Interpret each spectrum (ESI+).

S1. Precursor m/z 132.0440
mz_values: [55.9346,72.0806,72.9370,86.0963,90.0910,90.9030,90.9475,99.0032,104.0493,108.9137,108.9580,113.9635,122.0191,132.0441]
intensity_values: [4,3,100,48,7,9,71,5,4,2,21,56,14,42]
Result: Best ion formula, uncertain: C8H6NO+. Possibly formed in the source. Much of the strong signal is not assigned to this ion. It comes off at 7.4 min.

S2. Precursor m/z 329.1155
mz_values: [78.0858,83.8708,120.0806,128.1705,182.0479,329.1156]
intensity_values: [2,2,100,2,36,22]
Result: Best ion formula, uncertain: C17H18ClN4O+. (p = 0.67). It comes off at 7.5 min.
Peak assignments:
  m/z 329.1156 C17H18ClN4O+ (precursor)
  m/z 182.0479 C8H9ClN3+
  m/z 120.0806 C8H10N+
Ranked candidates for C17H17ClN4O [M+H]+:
  Cc1cc(CN2C=NN(c3ccc(Cl)cc3)C2C=O)ccc1N 12%
  Cc1cc(CN2C=NN(c3cccc(Cl)c3)C2C=O)ccc1N 6%
  Cc1cc(CN2C=NN(c3ccccc3Cl)C2C=O)ccc1N 6%
  Cc1cc(CN2N=CN(c3ccccc3Cl)C2C=O)ccc1N 3%
  other 73%

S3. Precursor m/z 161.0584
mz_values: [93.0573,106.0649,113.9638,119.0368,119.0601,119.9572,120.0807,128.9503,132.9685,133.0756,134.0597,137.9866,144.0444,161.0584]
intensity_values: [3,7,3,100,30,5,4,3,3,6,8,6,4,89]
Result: Ion formula C5H10ClN4+; adduct and structure open. A better scan would help confirm this. (p = 0.91). It comes off at 7.5 min.
Peak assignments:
  m/z 161.0584 C5H10ClN4+ (precursor)
  m/z 119.0368 C4H8ClN2+ loss of CH2N2

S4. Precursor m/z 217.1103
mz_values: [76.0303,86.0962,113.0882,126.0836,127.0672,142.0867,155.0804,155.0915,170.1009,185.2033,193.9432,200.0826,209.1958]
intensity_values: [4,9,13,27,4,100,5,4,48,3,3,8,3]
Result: Small ions: 86.0962 C5H12N+. No formula scored well. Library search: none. It comes off at 7.5 min.

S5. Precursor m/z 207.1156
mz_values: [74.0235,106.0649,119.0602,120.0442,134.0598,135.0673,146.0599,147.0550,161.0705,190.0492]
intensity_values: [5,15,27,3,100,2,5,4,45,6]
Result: Small ions: 74.0235 C2H4NO2+. No formula scored well. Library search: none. It comes off at 7.5 min.

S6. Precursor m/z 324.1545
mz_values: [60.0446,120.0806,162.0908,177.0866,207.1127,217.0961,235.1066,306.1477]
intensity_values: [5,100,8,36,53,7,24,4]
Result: Likely Phe-Ser-Ala, CC(NC(=O)C(CO)NC(=O)C(N)Cc1ccccc1)C(=O)O or a close isomer (C15H21N3O5, [M+H]+). (p = 0.72). It comes off at 7.6 min.
Peak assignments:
  m/z 235.1066 C12H15N2O3+ loss of C3H7NO2
  m/z 217.0961 C12H13N2O2+
  m/z 207.1127 C11H15N2O2+
  m/z 177.0866 C6H13N2O4+
  m/z 162.0908 C10H12NO+
  m/z 120.0806 C8H10N+
  m/z 60.0446 C2H6NO+
Ranked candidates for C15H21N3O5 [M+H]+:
  Phe-Ser-Ala, CC(NC(=O)C(CO)NC(=O)C(N)Cc1ccccc1)C(=O)O 72%
  other 28%

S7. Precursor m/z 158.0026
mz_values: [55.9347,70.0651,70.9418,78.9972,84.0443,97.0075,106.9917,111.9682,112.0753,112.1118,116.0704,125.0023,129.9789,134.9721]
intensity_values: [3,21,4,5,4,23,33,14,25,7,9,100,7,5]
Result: No formula scored well. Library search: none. It comes off at 7.7 min.

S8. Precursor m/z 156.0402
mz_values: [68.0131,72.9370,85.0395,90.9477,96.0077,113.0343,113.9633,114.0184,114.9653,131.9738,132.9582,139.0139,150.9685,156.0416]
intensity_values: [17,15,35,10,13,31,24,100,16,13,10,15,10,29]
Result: Likely formula C5H5N3O3 ([M+H]+, ion C5H6N3O3+). (p = 0.89). It comes off at 7.7 min.
Peak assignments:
  m/z 156.0416 C5H6N3O3+ (precursor)
  m/z 139.0139 C5H3N2O3+ loss of NH3
  m/z 114.0184 C4H4NO3+ loss of CH2N2
  m/z 113.0343 C4H5N2O2+ loss of HNCO
  m/z 96.0077 C4H2NO2+ loss of CH4N2O
  m/z 85.0395 C3H5N2O+ loss of C2HNO2
  m/z 68.0131 C3H2NO+ loss of C2H4N2O2

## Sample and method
Sample origin: Homo sapiens
Run details: material: serum; method: LC-MS/MS positive, data-dependent MS2 setting IE2
Study: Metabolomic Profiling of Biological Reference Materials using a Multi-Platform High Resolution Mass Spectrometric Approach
Keywords: Metabolomics, Biofluid
MassIVE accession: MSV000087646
